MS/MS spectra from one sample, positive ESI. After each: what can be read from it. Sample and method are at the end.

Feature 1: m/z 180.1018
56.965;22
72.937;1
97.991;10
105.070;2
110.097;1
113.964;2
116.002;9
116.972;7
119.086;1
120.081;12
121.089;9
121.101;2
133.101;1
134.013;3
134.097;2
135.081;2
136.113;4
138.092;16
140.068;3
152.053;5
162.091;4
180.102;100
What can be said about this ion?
Ion formula C10H14NO2+; adduct and structure open. Retention 3.5 min.

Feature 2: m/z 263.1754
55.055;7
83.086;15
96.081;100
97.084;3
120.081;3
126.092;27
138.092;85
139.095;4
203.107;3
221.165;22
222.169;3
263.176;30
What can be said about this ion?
Ion formula probably C15H23N2O2+. Confidence 0.58. Retention 3.5 min.
Assigned peaks: m/z 55.055 C4H7+; m/z 83.086 C6H11+ (C9H12N2O2 lost); m/z 96.081 C6H10N+ (C9H13NO2 lost); m/z 126.092 C7H12NO+ (C8H11NO lost); m/z 138.092 C8H12NO+ (C7H11NO lost); m/z 221.165 C13H21N2O+ (C2H2O lost); m/z 263.176 C15H23N2O2+ (precursor)

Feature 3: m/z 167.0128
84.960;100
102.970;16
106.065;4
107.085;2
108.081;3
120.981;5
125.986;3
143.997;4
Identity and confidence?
Likely inorganic or metal-containing ion. Confidence 0.80. Retention 3.5 min.

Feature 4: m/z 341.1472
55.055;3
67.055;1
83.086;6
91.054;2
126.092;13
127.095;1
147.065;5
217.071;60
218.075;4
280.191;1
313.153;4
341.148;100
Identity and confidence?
Ion formula probably C17H22N2NaO4+. A better scan would help confirm this. Confidence 0.74. Retention 3.5 min.
Assigned peaks: m/z 55.055 C4H7+; m/z 83.086 C6H11+; m/z 126.092 C7H12NO+; m/z 147.065 C6H11O4+ (C11H11N2Na lost); m/z 217.071 C10H12NNaO3+•; m/z 313.153 C16H22N2NaO3+ (CO lost); m/z 341.148 C17H22N2NaO4+ (precursor)

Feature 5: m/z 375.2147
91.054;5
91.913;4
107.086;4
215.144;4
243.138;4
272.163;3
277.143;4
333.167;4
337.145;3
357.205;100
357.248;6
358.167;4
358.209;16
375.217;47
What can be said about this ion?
Tentatively Prostaglandin E2, CCCCCC(O)C=CC1C(O)CC(=O)C1CC=CCCCC(=O)O or a related isomer (C20H32O5, [M+Na]+). Confidence 0.58. Retention 3.5 min.
Assigned peaks: m/z 91.054 C7H7+; m/z 215.144 C15H19O+ (C5H13NaO4 lost); m/z 357.205 C20H30NaO4+ (H2O lost); m/z 375.217 C20H32NaO5+ (precursor)
Chance of each structure for C20H32O5 [M+Na]+: Prostaglandin E2, CCCCCC(O)C=CC1C(O)CC(=O)C1CC=CCCCC(=O)O: 0.33; PGI2, CCCCCC(O)C=CC1C(O)CC2OC(=CCCCC(=O)O)CC21: 0.27; Prostaglandin H2, CCCCCC(O)C=CC1C2CC(OO2)C1CC=CCCCC(=O)O: 0.08; other: 0.32

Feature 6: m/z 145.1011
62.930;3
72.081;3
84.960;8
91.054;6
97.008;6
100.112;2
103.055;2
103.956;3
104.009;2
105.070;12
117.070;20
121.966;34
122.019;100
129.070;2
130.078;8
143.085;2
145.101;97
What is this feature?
Ion formula C11H13+; adduct and structure open. A better scan would help confirm this. Retention 3.5 min.

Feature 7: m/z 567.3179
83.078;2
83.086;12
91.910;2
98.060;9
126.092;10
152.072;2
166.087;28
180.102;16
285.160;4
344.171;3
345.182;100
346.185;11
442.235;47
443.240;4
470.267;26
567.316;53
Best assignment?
By mass alone: 126.092 C7H12NO+, 98.060 C5H8NO+, 83.086 C6H11+. Tentative formulas, best first: C31H43N4O6+, score 0.09. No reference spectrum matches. Retention 3.6 min.

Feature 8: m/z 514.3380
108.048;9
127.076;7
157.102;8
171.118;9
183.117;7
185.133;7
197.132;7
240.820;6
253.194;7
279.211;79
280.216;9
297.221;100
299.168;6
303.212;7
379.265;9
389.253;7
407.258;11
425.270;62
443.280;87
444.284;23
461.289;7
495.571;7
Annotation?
Likely formula C27H44O8 ([M+NH4]+, ion C27H48NO8+). Confidence 0.75. Retention 3.6 min.
Assigned peaks: m/z 127.076 C7H11O2+; m/z 157.102 C12H13+; m/z 171.118 C13H15+; m/z 183.117 C14H15+; m/z 185.133 C14H17+; m/z 197.132 C15H17+; m/z 279.211 C21H27+; m/z 379.265 C26H35O2+ (CH13NO6 lost); m/z 389.253 C20H37O7+ (C7H11NO lost); m/z 425.270 C27H37O4+ (H11NO4 lost); m/z 443.280 C27H39O5+ (H9NO3 lost); m/z 461.289 C27H41O6+ (2 H2O + NH3 lost)

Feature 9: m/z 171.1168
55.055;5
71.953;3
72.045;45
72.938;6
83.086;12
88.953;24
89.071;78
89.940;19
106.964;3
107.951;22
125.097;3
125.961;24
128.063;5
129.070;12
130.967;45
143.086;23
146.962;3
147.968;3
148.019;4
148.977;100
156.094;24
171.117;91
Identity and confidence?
Ion formula C13H15+; adduct and structure open. Possibly formed in the source. Some main peaks are unassigned, so the spectrum may be mixed. Retention 3.6 min.

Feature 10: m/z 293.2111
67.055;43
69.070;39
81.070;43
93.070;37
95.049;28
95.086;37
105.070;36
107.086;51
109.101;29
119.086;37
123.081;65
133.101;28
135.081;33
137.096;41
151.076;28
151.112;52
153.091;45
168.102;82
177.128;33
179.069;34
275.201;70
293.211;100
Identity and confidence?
Ion formula C18H29O3+; adduct and structure open. Confidence 1.00. Retention 3.6 min.
Assigned peaks: m/z 67.055 C5H7+; m/z 69.070 C5H9+; m/z 81.070 C6H9+; m/z 93.070 C7H9+; m/z 95.049 C6H7O+ (C12H22O2 lost); m/z 95.086 C7H11+ (C11H18O3 lost); m/z 105.070 C8H9+ (C10H20O3 lost); m/z 107.086 C8H11+ (C10H18O3 lost); m/z 109.101 C8H13+ (C10H16O3 lost); m/z 119.086 C9H11+ (C9H18O3 lost); m/z 123.081 C8H11O+ (C10H18O2 lost); m/z 133.101 C10H13+ (C8H16O3 lost); m/z 135.081 C9H11O+ (C9H18O2 lost); m/z 137.096 C9H13O+ (C9H16O2 lost); m/z 151.076 C9H11O2+ (C9H18O lost); m/z 151.112 C10H15O+ (C8H14O2 lost); m/z 153.091 C9H13O2+ (C9H16O lost); m/z 177.128 C12H17O+ (C6H12O2 lost); m/z 275.201 C18H27O2+ (H2O lost); m/z 293.211 C18H29O3+ (precursor)
Chance of each structure: 10-OPDA, CCC=CCC1C=CC(=O)C1CCCCCCCC(=O)O as [M+H]+: 0.09; 8-(3-hydroxy-5-oxo-2-pent-2-enylcyclopentyl)octanoic acid, CCC=CCC1C(O)CC(=O)C1CCCCCCCC(=O)O as [M+H-H2O]+: 0.04; other: 0.87

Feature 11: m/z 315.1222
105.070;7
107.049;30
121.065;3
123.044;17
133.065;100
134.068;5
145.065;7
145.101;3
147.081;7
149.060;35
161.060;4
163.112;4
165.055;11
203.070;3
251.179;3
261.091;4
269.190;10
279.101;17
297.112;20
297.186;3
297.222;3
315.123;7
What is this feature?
Tentatively 6-Hydroxyenterolactone, O=C1OCC(Cc2cccc(O)c2)C1Cc1cc(O)ccc1O or a related isomer (C18H18O5, [M+H]+). Confidence 0.52. Retention 3.6 min.
Assigned peaks: m/z 105.070 C8H9+; m/z 107.049 C7H7O+; m/z 123.044 C7H7O2+ (C11H12O3 lost); m/z 133.065 C9H9O+ (C9H10O4 lost); m/z 145.065 C10H9O+ (C8H10O4 lost); m/z 147.081 C10H11O+ (C8H8O4 lost); m/z 149.060 C9H9O2+ (C9H10O3 lost); m/z 165.055 C9H9O3+ (C9H10O2 lost); m/z 279.101 C18H15O3+ (2 H2O lost); m/z 297.112 C18H17O4+ (H2O lost); m/z 315.123 C18H19O5+ (precursor)
Chance of each structure for C18H18O5 [M+H]+: 5-Hydroxyenterolactone, O=C1OCC(Cc2cccc(O)c2)C1Cc1cc(O)cc(O)c1: 0.26; 4'-Hydroxyenterolactone, O=C1OCC(Cc2ccc(O)c(O)c2)C1Cc1cccc(O)c1: 0.10; 4-Hydroxyenterolactone, O=C1OCC(Cc2cccc(O)c2)C1Cc1ccc(O)c(O)c1: 0.08; 6'-Hydroxyenterolactone, O=C1OCC(Cc2cc(O)ccc2O)C1Cc1cccc(O)c1: 0.04; 6-Hydroxyenterolactone, O=C1OCC(Cc2cccc(O)c2)C1Cc1cc(O)ccc1O: 0.04; other: 0.48

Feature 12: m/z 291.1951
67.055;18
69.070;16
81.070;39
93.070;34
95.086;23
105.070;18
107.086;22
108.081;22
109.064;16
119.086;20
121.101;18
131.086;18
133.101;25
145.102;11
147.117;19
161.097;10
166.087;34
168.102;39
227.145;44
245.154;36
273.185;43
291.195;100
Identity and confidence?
Ion formula C18H27O3+; adduct and structure open. Confidence 1.00. Retention 3.6 min.
Assigned peaks: m/z 67.055 C5H7+; m/z 69.070 C5H9+; m/z 81.070 C6H9+; m/z 93.070 C7H9+ (C11H18O3 lost); m/z 95.086 C7H11+ (C11H16O3 lost); m/z 105.070 C8H9+ (C10H18O3 lost); m/z 107.086 C8H11+ (C10H16O3 lost); m/z 109.064 C7H9O+ (C11H18O2 lost); m/z 119.086 C9H11+ (C9H16O3 lost); m/z 121.101 C9H13+ (C9H14O3 lost); m/z 131.086 C10H11+ (C8H16O3 lost); m/z 133.101 C10H13+ (C8H14O3 lost); m/z 145.102 C11H13+ (C7H14O3 lost); m/z 147.117 C11H15+ (C7H12O3 lost); m/z 161.097 C11H13O+ (C7H14O2 lost); m/z 245.154 C16H21O2+ (C2H6O lost); m/z 273.185 C18H25O2+ (H2O lost); m/z 291.195 C18H27O3+ (precursor)

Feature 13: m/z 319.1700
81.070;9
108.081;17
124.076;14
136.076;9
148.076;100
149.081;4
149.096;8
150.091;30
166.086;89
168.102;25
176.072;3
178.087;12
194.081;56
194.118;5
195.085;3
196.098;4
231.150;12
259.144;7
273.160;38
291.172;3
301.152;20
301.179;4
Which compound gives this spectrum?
By mass alone: 149.096 C10H13O+, 124.076 C7H10NO+, 108.081 C7H10N+, 81.070 C6H9+. No confident formula. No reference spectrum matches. Retention 3.6 min.

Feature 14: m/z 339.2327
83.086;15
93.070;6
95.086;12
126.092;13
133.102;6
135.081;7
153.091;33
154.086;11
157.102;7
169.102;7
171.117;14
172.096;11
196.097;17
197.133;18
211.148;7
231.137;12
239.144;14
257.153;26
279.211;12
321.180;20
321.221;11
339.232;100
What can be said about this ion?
Ion formula probably C23H31O2+. A better scan would help confirm this. Confidence 0.72. Retention 3.6 min.
Assigned peaks: m/z 83.086 C6H11+; m/z 93.070 C7H9+; m/z 95.086 C7H11+; m/z 133.102 C10H13+; m/z 135.081 C9H11O+; m/z 153.091 C9H13O2+ (C14H18 lost); m/z 157.102 C12H13+ (C11H18O2 lost); m/z 169.102 C13H13+ (C10H18O2 lost); m/z 171.117 C13H15+ (C10H16O2 lost); m/z 197.133 C15H17+ (C8H14O2 lost); m/z 211.148 C16H19+ (C7H12O2 lost); m/z 231.137 C15H19O2+ (C8H12 lost); m/z 239.144 C17H19O+ (C6H12O lost); m/z 257.153 C17H21O2+ (C6H10 lost); m/z 279.211 C21H27+ (C2H4O2 lost); m/z 321.221 C23H29O+ (H2O lost); m/z 339.232 C23H31O2+ (precursor)

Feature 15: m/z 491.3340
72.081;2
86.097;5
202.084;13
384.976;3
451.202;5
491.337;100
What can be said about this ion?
By mass alone: 86.097 C5H12N+, 72.081 C4H10N+. Possible markers: 86.097 (leucine or isoleucine immonium). No confident formula. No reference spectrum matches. Retention 3.6 min.

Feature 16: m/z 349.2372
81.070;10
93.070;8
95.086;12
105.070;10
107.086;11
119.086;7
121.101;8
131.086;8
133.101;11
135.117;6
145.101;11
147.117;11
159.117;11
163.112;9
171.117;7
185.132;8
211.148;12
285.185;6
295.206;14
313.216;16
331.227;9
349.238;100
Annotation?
Tentatively Alfadolone, CC12CC(=O)C3C(CCC4CC(O)CCC43C)C1CCC2C(=O)CO or a related isomer (C21H32O4, [M+H]+). Confidence 0.67. Retention 3.6 min.
Assigned peaks: m/z 81.070 C6H9+; m/z 93.070 C7H9+; m/z 95.086 C7H11+; m/z 105.070 C8H9+; m/z 107.086 C8H11+; m/z 119.086 C9H11+; m/z 121.101 C9H13+; m/z 131.086 C10H11+; m/z 133.101 C10H13+; m/z 135.117 C10H15+; m/z 145.101 C11H13+; m/z 147.117 C11H15+; m/z 159.117 C12H15+ (C9H18O4 lost); m/z 163.112 C11H15O+ (C10H18O3 lost); m/z 171.117 C13H15+ (C8H18O4 lost); m/z 185.132 C14H17+ (C7H16O4 lost); m/z 285.185 C19H25O2+ (C2H8O2 lost); m/z 295.206 C21H27O+ (3 H2O lost); m/z 313.216 C21H29O2+ (2 H2O lost); m/z 331.227 C21H31O3+ (H2O lost); m/z 349.238 C21H33O4+ (precursor)
Chance of each structure for C21H32O4 [M+H]+: Alfadolone, CC12CC(=O)C3C(CCC4CC(O)CCC43C)C1CCC2C(=O)CO: 0.46; CC(=O)C1(O)CCC2C3CCC4CC(O)CCC4(C)C3C(=O)CC21C: 0.20; CC(=O)C1CCC2C3CCC4CC(O)C(O)CC4(C)C3C(=O)CC12C: 0.07; other: 0.27

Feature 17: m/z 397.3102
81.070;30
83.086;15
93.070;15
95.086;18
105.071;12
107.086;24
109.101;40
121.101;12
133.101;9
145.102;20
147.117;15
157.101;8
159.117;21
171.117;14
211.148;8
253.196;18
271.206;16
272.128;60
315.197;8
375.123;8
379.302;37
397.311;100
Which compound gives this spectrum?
Ion formula C27H41O2+; adduct and structure open. Confidence 1.00. Retention 3.6 min.
Assigned peaks: m/z 81.070 C6H9+; m/z 83.086 C6H11+; m/z 93.070 C7H9+; m/z 95.086 C7H11+; m/z 105.071 C8H9+; m/z 107.086 C8H11+; m/z 109.101 C8H13+; m/z 121.101 C9H13+; m/z 133.101 C10H13+; m/z 145.102 C11H13+; m/z 147.117 C11H15+; m/z 157.101 C12H13+; m/z 159.117 C12H15+; m/z 171.117 C13H15+; m/z 211.148 C16H19+ (C11H22O2 lost); m/z 253.196 C19H25+ (C8H16O2 lost); m/z 271.206 C19H27O+ (C8H14O lost); m/z 379.302 C27H39O+ (H2O lost); m/z 397.311 C27H41O2+ (precursor)

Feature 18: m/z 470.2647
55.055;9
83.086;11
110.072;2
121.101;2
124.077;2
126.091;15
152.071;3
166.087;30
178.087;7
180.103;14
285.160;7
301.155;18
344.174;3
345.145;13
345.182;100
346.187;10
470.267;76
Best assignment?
Ion formula probably C26H36N3O5+. Possibly formed in the source. Confidence 0.90. Retention 3.6 min.
Assigned peaks: m/z 55.055 C4H7+; m/z 83.086 C6H11+; m/z 126.091 C7H12NO+; m/z 166.087 C9H12NO2+; m/z 178.087 C10H12NO2+; m/z 180.103 C10H14NO2+; m/z 285.160 C17H21N2O2+ (C9H15NO3 lost); m/z 301.155 C17H21N2O3+ (C9H15NO2 lost); m/z 345.145 C18H21N2O5+ (C8H15N lost); m/z 345.182 C19H25N2O4+ (C7H11NO lost); m/z 470.267 C26H36N3O5+ (precursor)

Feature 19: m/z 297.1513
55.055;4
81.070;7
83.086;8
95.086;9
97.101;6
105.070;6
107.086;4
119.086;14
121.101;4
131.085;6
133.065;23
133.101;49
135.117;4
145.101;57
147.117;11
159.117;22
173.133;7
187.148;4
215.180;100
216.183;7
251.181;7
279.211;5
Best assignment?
Tentative formulas, best first: C16H25O3S+, score 0.68. If C16H25O3S+: fragment formulas: 215.180 C16H23+, 173.133 C13H17+, 159.117 C12H15+, 147.117 C11H15+, 145.101 C11H13+, 135.117 C10H15+, 133.101 C10H13+, 133.065 C9H9O+, 131.085 C10H11+, 121.101 C9H13+, 119.086 C9H11+, 107.086 C8H11+, 105.070 C8H9+, 97.101 C7H13+, 95.086 C7H11+, 83.086 C6H11+, 81.070 C6H9+. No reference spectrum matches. Retention 3.6 min.

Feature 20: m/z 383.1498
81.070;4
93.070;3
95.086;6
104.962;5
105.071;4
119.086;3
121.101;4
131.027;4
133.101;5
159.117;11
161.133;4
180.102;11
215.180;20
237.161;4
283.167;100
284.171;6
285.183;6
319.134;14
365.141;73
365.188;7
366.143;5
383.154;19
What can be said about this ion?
Ion formula probably C17H28NaO6S+. Confidence 0.64. Retention 3.6 min.
Assigned peaks: m/z 81.070 C6H9+; m/z 95.086 C7H11+; m/z 104.962 H2NaO3S+; m/z 133.101 C10H13+; m/z 159.117 C12H15+; m/z 215.180 C16H23+ (CH5NaO6S lost); m/z 285.183 C17H26NaO2+ (H2O4S lost); m/z 319.134 C16H24NaO3S+ (CH2O2 + H2O lost); m/z 365.141 C17H26NaO5S+ (H2O lost); m/z 383.154 C17H28NaO6S+ (precursor)

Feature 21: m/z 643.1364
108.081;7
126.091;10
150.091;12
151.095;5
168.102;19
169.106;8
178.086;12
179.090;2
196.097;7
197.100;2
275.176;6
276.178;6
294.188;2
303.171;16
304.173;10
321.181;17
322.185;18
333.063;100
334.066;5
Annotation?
[2M+Na]+ of C12H14N4O4S, probably Sulfadimethoxine, COc1cc(NS(=O)(=O)c2ccc(N)cc2)nc(OC)n1. This ion alone may not settle the call. Confidence 0.73. Retention 3.7 min.
Assigned peaks: m/z 108.081 C7H10N+; m/z 126.091 C7H12NO+; m/z 150.091 C9H12NO+

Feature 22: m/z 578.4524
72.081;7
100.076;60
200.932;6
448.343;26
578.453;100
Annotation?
Ion formula probably C33H60N3O5+. Confidence 0.80. Retention 3.7 min.
Assigned peaks: m/z 72.081 C4H10N+; m/z 100.076 C5H10NO+; m/z 448.343 C27H46NO4+ (C6H14N2O lost); m/z 578.453 C33H60N3O5+ (precursor)
Chance of each structure for C33H59N3O5 [M+H]+: CC(=O)NCCCCNCCCNC(=O)CCC(C)C1CCC2C3C(O)C(O)C4CC(O)CCC4(C)C3CCC12C: 0.42; N-acetyl-spermidine-CA, CC(=O)NCCCCNCCCNC(=O)CCC(C)C1CCC2C3C(O)CC4CC(O)CCC4(C)C3CC(O)C12C: 0.14; COCCCOc1cc(CC(CC(N)C(O)CC(C(=O)NCC(C)(C)C(N)=O)C(C)C)C(C)C)ccc1C(C)(C)C: 0.07; other: 0.37

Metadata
Species: Rattus norvegicus
MS platform: Q Exactive
Study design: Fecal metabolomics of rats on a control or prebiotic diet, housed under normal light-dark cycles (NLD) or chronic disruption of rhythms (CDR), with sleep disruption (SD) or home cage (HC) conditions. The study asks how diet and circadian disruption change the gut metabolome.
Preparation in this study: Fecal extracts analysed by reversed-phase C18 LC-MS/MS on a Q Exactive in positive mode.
This injection: material: feces; treatment: prebiotic diet; setting: chronic disruption of rhythms
Title: ONR Primary - Rat - fecal
Keywords: ONR, Stool, metabolomics, sleep, GNPS
